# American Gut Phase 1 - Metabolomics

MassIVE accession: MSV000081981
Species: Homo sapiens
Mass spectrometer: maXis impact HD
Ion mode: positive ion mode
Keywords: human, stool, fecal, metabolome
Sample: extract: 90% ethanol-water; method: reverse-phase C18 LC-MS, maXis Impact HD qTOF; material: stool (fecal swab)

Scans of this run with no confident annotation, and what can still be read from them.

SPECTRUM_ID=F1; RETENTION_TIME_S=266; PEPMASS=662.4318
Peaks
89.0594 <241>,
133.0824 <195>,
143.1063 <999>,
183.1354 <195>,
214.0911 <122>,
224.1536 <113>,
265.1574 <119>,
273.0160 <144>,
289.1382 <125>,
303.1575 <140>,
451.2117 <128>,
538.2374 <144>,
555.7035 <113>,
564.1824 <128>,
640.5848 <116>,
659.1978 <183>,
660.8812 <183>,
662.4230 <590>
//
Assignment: Small ions: 143.1063 C8H15O2+, 89.0594 C4H9O2+.

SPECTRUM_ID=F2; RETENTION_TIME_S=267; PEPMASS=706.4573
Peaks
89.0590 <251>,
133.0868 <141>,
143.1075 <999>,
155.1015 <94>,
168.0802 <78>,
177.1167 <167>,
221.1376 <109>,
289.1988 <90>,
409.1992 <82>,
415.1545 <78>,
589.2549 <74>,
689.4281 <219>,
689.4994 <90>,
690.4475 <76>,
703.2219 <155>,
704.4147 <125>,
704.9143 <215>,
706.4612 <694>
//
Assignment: Mass differences fit NH3 to 689.4281. Small ions: 89.0590 C4H9O2+.

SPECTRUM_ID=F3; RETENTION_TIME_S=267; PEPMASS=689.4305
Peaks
89.0587 <120> C4H9O2+,
102.0690 <75>,
133.0853 <166> C6H13O3+,
143.1064 <999> C8H15O2+,
177.1157 <164>,
209.1330 <68>,
213.1442 <120>,
223.1098 <70>,
255.1729 <68> C18H23O+,
298.1814 <77>,
351.1804 <79> C19H27O6+,
544.1897 <79>,
600.6885 <90>,
613.3226 <92>,
647.9988 <73>,
649.8311 <68>,
664.9925 <75>,
689.4324 <295> precursor
//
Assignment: Best ion formula, uncertain: C32H65O15+. This ion alone may not settle the call.

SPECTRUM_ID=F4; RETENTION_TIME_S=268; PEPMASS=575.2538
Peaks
133.0820 <64>,
168.1056 <75> C9H13FN2+•,
177.1067 <58> C12H14F+,
250.1032 <272>,
251.1063 <80>,
276.1176 <80> C19H15FN+,
292.1472 <161>,
293.1568 <59> C20H20FN+•,
362.1514 <79>,
380.1690 <119>,
423.2199 <103> C29H28FN2+ (C4H8O6 lost),
440.2234 <570>,
441.2251 <275>,
444.2414 <64>,
466.1995 <122>,
573.2875 <53>,
573.3707 <133>,
575.2535 <999> precursor
//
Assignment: Ion C33H36FN2O6+, likely [M+H]+ of C33H35FN2O6; structure open.
Chance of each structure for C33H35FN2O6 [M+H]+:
- 30% para-Hydroxyatorvastatin, CC(C)c1c(C(=O)Nc2ccc(O)cc2)c(-c2ccccc2)c(-c2ccc(F)cc2)n1CCC(O)CC(O)CC(=O)O
- 30% ortho-Hydroxyatorvastatin, CC(C)c1c(C(=O)Nc2ccccc2O)c(-c2ccccc2)c(-c2ccc(F)cc2)n1CCC(O)CC(O)CC(=O)O
- 8% CC(C)c1c(C(=O)Nc2cccc(O)c2)c(-c2ccccc2)c(-c2ccc(F)cc2)n1CCC(O)CC(O)CC(=O)O
- 32% none of these

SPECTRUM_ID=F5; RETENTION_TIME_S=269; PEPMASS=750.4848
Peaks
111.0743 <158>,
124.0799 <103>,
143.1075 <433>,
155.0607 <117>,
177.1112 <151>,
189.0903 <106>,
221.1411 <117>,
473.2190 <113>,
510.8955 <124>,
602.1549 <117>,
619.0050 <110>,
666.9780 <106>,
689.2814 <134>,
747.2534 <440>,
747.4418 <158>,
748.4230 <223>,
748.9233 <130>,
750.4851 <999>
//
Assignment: Best ion formula, uncertain: C34H72NO16+. A better scan would help confirm this.

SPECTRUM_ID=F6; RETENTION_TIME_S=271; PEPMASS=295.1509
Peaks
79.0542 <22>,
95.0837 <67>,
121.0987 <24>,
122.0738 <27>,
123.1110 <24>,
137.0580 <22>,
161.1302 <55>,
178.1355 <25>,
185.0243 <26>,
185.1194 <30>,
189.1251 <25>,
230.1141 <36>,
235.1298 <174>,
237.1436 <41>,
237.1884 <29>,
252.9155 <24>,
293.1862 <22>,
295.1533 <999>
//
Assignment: Mass differences fit C2H4O2 to 235.1298. Small ions: 79.0542 C6H7+.

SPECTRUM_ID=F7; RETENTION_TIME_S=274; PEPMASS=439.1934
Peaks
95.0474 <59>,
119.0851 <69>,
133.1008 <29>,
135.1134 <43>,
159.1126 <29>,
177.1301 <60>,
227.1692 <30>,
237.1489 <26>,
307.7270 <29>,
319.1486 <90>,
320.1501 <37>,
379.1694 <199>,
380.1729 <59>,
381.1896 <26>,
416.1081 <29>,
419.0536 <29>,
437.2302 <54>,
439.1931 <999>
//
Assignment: Best ion formula, uncertain: C20H32NaO9+.

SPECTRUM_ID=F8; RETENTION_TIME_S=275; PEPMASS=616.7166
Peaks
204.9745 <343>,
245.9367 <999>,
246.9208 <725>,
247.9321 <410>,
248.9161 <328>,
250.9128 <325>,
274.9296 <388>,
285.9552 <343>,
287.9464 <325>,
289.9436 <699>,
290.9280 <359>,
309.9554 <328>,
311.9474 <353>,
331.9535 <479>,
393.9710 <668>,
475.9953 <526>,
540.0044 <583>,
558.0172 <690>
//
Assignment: Reads as inorganic or metal-containing ion.

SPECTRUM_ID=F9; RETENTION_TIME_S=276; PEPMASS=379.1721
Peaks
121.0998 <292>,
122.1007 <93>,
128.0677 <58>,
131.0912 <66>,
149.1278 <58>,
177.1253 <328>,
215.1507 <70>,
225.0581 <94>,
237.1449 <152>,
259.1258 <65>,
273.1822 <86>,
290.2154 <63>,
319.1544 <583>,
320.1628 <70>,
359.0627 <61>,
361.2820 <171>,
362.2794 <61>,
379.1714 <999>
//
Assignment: Best ion formula, uncertain: C18H28NaO7+.

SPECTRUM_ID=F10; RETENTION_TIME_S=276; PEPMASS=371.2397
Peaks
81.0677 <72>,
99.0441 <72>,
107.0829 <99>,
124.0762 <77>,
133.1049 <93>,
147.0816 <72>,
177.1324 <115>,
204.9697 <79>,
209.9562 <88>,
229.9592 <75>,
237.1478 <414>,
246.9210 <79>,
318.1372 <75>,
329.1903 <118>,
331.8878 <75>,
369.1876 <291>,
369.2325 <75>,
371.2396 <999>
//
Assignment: Small ions: 99.0441 C5H7O2+.

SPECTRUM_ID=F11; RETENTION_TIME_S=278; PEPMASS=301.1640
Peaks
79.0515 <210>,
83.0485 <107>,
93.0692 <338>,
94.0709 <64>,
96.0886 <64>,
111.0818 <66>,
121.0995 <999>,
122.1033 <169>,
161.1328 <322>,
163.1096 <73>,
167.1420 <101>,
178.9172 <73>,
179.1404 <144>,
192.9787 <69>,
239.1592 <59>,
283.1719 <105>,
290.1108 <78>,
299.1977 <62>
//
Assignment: Best ion formula, uncertain: C15H25O6+. Some main peaks are unassigned, so the spectrum may be mixed.

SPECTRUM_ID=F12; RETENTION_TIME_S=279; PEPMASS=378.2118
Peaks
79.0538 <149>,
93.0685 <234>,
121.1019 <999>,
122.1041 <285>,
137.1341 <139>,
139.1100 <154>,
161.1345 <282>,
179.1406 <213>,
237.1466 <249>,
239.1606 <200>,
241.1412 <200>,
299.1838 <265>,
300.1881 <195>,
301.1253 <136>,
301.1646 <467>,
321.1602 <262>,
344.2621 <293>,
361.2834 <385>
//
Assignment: The ion is C17H32NO8+. A better scan would help confirm this.

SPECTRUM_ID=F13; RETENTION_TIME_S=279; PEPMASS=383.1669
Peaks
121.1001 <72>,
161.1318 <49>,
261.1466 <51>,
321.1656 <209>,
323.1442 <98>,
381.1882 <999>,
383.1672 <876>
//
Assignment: Ion C17H28NaO8+, likely [M+Na]+ of C17H28O8; structure open.

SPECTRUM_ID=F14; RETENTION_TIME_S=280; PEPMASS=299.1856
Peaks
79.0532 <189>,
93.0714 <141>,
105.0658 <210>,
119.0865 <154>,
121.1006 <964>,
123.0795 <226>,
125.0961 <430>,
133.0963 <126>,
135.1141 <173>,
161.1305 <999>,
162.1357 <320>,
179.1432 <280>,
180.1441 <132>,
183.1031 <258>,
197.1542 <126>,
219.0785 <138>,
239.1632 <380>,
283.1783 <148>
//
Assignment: The ion is C16H27O5+. Some main peaks are unassigned, so the spectrum may be mixed.

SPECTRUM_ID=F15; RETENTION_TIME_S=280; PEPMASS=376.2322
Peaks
97.0621 <101>,
105.0680 <153>,
121.1003 <831> C9H13+,
125.0972 <119>,
133.0972 <116>,
161.1325 <495> C12H17+,
163.0752 <174> C10H11O2+,
179.1422 <266> C12H19O+ (C6H15NO6 lost),
237.1568 <125>,
239.1631 <999> C14H23O3+ (C4H11NO4 lost),
272.2660 <110>,
299.1862 <834>,
300.1883 <168>,
301.1639 <220> C15H25O6+ (C3H9NO lost),
303.1274 <250>,
360.2601 <107>,
361.2926 <199>,
361.9708 <92>
//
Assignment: Ion C18H34NO7+, likely [M+NH4]+ of C18H30O7; structure open. A better scan would help confirm this.

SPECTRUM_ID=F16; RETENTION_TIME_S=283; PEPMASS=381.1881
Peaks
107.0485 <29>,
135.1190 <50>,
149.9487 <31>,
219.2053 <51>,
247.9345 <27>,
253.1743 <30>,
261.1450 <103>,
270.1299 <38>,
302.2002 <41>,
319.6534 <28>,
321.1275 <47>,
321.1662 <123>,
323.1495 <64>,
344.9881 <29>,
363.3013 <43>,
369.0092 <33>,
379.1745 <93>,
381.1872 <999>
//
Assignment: Best ion formula, uncertain: C18H30NaO7+.

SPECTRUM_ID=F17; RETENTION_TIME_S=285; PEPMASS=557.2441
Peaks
89.0610 <324>,
107.0875 <265>,
117.0934 <463>,
177.1155 <271>,
233.1770 <357>,
250.1008 <337>,
251.1029 <324> C9H16FN2O5+,
276.1140 <423>,
315.1505 <271>,
380.1704 <761> C22H24N2O4+•,
422.2097 <999>,
423.2199 <377> C29H28FN2+ (C4H6O5 lost),
433.1594 <291> C30H22FO2+ (C3H12N2O3 lost),
448.1895 <900>,
449.1956 <291>,
513.2285 <278> C32H32FNO4+•,
554.2561 <291>,
555.2793 <298>
//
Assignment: Best ion formula, uncertain: C33H34FN2O5+.
Chance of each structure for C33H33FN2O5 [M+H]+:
- 9% O-Hydroxyatorvastatin lactone, CC(C)c1c(C(=O)Nc2ccccc2O)c(-c2ccccc2)c(-c2ccc(F)cc2)n1CCC1CC(O)CC(=O)O1
- 5% P-Hydroxyatorvastatin lactone, CC(C)c1c(C(=O)Nc2ccc(O)cc2)c(-c2ccccc2)c(-c2ccc(F)cc2)n1CCC1CC(O)CC(=O)O1
- 5% CC(C)c1c(C(=O)Nc2ccccc2O)c(-c2ccccc2)c(-c2ccc(F)cc2)n1CCC(O)C=CCC(=O)O (in silico)
- 3% CC(C)c1c(C(=O)Nc2ccccc2O)c(-c2ccccc2)c(-c2ccc(F)cc2)n1CCC(O)CC=CC(=O)O (in silico)
- 78% none of these

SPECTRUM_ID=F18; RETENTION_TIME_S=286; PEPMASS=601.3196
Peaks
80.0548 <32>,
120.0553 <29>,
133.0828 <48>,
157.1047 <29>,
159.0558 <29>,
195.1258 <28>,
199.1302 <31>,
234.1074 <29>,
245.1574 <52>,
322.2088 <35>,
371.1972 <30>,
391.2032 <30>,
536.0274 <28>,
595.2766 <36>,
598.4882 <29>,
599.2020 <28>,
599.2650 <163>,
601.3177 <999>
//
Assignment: Small ions: 120.0553 C6H6N3+.

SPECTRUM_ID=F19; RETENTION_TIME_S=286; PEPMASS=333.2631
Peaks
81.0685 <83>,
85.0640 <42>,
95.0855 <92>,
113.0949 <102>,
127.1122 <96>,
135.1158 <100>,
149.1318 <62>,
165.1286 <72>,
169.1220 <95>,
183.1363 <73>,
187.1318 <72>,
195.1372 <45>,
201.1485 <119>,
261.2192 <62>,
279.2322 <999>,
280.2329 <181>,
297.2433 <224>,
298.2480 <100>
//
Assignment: Ion C18H37O5+, likely [M+H]+ of C18H36O5; structure open.

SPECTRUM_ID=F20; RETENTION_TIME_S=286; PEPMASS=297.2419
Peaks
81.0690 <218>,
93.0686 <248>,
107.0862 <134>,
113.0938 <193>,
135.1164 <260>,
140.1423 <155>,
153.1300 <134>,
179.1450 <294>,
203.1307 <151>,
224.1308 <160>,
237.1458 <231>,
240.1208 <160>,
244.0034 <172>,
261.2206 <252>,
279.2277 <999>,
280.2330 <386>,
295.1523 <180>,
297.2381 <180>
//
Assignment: The ion is C18H33O3+. Some main peaks are unassigned, so the spectrum may be mixed.

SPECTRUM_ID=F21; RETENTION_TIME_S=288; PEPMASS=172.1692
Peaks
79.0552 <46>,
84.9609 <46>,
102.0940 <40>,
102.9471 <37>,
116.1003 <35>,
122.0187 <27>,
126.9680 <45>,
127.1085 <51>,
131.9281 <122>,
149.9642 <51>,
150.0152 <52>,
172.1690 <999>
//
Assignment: The ion is C10H22NO+. A better scan would help confirm this.

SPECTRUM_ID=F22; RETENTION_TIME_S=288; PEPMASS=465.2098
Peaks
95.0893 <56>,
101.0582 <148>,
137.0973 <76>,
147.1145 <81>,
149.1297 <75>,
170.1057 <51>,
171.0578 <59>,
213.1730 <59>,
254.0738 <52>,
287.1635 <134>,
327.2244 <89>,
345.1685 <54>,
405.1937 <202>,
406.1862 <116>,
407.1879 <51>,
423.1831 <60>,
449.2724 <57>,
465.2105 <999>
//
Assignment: Best ion formula, uncertain: C22H34NaO9+.

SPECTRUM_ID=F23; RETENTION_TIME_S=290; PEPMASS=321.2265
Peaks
171.1372 <999> C10H19O2+ (C6H14O4 lost),
172.1402 <120>
//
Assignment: [M+H]+ of C16H32O6; best candidate, uncertain: 2-[2-[2-(2-hydroxyethoxy)ethoxy]ethoxy]ethyl octanoate, CCCCCCCC(=O)OCCOCCOCCOCCO.
Chance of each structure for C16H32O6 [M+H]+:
- 55% 2-[2-[2-(2-hydroxyethoxy)ethoxy]ethoxy]ethyl octanoate, CCCCCCCC(=O)OCCOCCOCCOCCO
- 45% none of these

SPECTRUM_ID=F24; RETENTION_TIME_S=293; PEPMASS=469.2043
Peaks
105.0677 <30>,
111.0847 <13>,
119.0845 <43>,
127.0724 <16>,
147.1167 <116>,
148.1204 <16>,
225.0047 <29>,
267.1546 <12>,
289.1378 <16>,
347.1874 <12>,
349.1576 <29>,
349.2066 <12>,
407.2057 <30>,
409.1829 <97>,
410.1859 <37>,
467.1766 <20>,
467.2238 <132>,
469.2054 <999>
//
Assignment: Best ion formula, uncertain: C21H34NaO10+. A better scan would help confirm this.

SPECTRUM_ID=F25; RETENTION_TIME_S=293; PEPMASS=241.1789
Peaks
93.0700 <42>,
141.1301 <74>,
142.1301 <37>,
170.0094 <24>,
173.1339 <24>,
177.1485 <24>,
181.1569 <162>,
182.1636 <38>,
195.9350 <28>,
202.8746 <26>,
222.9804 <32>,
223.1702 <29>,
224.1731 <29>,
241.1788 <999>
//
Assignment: The ion is C14H25O3+. A better scan would help confirm this.
